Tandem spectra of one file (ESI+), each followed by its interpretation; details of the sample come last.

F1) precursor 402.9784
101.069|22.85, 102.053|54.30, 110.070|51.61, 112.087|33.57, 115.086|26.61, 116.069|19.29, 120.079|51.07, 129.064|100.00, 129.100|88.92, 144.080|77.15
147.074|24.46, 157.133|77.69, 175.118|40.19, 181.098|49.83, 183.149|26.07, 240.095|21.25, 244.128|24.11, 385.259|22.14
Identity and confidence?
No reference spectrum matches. No confident formula. Low-mass fragments fit 157.133 C8H17N2O+, 144.080 C10H10N+, 116.069 C5H10NO2+, 115.086 C5H11N2O+, 102.053 C4H8NO2+, 101.069 C4H9N2O+. Eluted at 210 s.

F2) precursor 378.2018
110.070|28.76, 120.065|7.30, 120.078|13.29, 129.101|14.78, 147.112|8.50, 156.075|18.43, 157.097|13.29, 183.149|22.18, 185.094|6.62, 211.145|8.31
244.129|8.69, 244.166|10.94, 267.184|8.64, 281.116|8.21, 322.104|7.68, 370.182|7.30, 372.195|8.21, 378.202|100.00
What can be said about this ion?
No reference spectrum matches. No confident formula. Eluted at 223 s.

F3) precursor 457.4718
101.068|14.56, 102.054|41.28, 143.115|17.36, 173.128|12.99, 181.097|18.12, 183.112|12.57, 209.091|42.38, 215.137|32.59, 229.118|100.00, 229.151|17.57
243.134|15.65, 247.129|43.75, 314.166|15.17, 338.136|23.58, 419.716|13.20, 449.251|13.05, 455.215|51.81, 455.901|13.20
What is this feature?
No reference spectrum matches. No confident formula. Low-mass fragments fit 102.054 C4H8NO2+. Eluted at 227 s.

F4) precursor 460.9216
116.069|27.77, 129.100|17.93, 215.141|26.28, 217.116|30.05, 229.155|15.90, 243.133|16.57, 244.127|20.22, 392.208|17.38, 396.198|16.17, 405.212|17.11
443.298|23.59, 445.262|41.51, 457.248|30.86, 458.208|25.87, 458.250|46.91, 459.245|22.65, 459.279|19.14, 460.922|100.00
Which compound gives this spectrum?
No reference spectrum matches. No confident formula. Low-mass fragments fit 116.069 C5H10NO2+. Eluted at 229 s.

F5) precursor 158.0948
115.053|50.10 (C9H7+), 116.060|11.85, 117.057|19.26, 128.049|3.73, 128.061|3.32, 130.064|9.70 (C9H8N+), 131.071|5.87, 142.064|13.59 (C10H8N+), 143.072|100.00, 144.075|12.31
156.079|6.26, 158.096|43.24 (precursor)
Identity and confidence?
Ion C11H12N+, likely [M+H]+ of C11H11N; structure open. (p = 0.78). Eluted at 262 s.

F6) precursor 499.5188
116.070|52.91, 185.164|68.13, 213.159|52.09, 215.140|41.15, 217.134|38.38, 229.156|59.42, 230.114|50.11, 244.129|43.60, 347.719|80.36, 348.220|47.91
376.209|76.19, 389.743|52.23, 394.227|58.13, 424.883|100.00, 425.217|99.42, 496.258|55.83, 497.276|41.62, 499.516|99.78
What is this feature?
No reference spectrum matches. No confident formula. Low-mass fragments fit 116.070 C5H10NO2+. Eluted at 289 s.

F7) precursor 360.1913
96.079|33.15 (C6H10N+), 112.086|28.69 (C5H10N3+), 116.068|23.56 (C5H10NO2+), 120.080|45.41 (C8H10N+), 125.106|41.70 (C7H13N2+), 141.101|47.83 (C7H13N2O+), 152.081|54.88 (C7H10N3O+), 153.102|69.29 (C8H13N2O+), 155.104|59.33 (C9H15O2+), 180.076|26.66 (C8H10N3O2+)
183.123|29.44, 197.103|34.99, 198.123|23.18, 212.151|34.11, 223.118|30.44, 229.155|97.56, 240.145|100.00 (C15H18N3+), 337.196|23.18
Identity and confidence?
Tentative composition C19H26N3O4+. This scan alone may not settle the call. (p = 0.66). Eluted at 317 s.
Chance of each structure for C19H25N3O4 [M+H]+: Pro-Pro-Phe, O=C(O)C(Cc1ccccc1)NC(=O)C1CCCN1C(=O)C1CCCN1: 27%; Phe-Pro-Pro, NC(Cc1ccccc1)C(=O)N1CCCC1C(=O)N1CCCC1C(=O)O: 4%; other: 69%

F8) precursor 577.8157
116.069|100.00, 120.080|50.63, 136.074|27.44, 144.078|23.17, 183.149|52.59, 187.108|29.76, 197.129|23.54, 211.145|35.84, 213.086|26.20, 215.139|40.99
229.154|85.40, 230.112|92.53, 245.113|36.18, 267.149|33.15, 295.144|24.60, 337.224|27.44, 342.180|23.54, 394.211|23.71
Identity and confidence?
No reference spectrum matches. No confident formula. Low-mass fragments fit 120.080 C8H10N+, 116.069 C5H10NO2+. Possible markers: 120.080 (phenylalanine immonium). Eluted at 386 s.

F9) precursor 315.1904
100.039|3.08, 115.053|2.35, 128.105|8.23 (C7H14NO+), 130.066|3.85, 132.101|92.82 (C6H14NO2+), 133.103|7.37, 143.070|2.49, 144.081|9.41, 145.082|3.53, 156.079|2.40
156.100|100.00 (C8H14NO2+), 157.105|12.30, 164.121|2.76, 169.076|2.89, 183.092|3.75, 184.098|5.02, 186.039|2.40, 198.125|2.58
Annotation?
Ion C15H27N2O5+, likely [M+H]+ of C15H26N2O5; structure open. Likely class: Carboxylic acids and derivatives. (p = 0.88). Eluted at 394 s.

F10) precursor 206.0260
98.058|8.24, 105.054|7.52, 106.062|5.46, 107.049|5.35 (C7H7O+), 116.049|13.02 (C8H6N+), 117.056|18.59, 118.066|5.01, 120.043|10.52 (C7H6NO+), 123.025|8.97 (C7H7S+), 133.050|90.33
134.059|15.09 (C8H8NO+), 145.050|19.26, 146.060|5.73, 150.035|39.53 (C8H8NS+), 176.017|5.01, 178.033|53.47, 179.038|6.96, 206.027|100.00 (precursor)
Best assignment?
Tentative composition C10H8NO2S+. The call may need more than this one scan. (p = 0.78). Eluted at 408 s.

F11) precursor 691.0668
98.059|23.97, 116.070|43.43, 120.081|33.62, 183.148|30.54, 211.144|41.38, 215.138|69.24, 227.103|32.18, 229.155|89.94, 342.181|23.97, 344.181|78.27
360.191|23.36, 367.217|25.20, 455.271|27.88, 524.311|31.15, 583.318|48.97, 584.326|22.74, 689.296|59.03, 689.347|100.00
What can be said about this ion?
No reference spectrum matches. No confident formula. Low-mass fragments fit 120.081 C8H10N+, 116.070 C5H10NO2+. Possible markers: 120.081 (phenylalanine immonium). Eluted at 415 s.

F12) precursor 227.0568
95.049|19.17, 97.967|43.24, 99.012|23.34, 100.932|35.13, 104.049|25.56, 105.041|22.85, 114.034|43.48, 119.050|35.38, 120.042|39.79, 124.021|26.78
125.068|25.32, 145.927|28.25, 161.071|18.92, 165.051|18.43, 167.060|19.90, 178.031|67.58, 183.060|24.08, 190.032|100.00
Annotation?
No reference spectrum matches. No confident formula. Low-mass fragments fit 104.049 C7H6N+. Eluted at 422 s.

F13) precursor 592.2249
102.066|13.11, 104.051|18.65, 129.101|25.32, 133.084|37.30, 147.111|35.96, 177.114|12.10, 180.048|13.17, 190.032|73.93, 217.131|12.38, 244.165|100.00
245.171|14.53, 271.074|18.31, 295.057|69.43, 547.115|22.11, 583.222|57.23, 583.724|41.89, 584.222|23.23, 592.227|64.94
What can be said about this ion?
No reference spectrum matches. No confident formula. Eluted at 464 s.

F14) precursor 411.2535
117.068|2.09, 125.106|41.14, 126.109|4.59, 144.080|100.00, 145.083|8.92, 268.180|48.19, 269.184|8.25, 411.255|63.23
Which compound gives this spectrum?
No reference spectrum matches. No confident formula. Low-mass fragments fit 144.080 C10H10N+, 125.106 C7H13N2+. Eluted at 483 s.

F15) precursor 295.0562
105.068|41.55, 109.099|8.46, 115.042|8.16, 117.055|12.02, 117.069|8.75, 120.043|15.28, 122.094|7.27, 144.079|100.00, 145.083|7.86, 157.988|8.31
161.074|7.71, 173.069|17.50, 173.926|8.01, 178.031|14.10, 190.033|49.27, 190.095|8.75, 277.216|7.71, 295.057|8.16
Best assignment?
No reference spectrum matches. Candidate ion formulas, none certain: C13H15N2O2S2+, score 0.50. Top candidate: [M+H]+ of C13H14N2O2S2. Assuming C13H15N2O2S2+: assigned ions: 190.033 C7H12NOS2+, 178.031 C9H8NOS+, 173.069 C10H9N2O+, 144.079 C10H10N+, 120.043 C7H6NO+, 117.069 C9H9+, 105.068 C8H9+. Eluted at 566 s.

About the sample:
Species: Xenorhabdus
Acquired on: impact
Preparation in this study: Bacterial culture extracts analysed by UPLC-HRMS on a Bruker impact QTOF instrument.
Title: Xenorhabdus Photorhabdus GoetheUni
MassIVE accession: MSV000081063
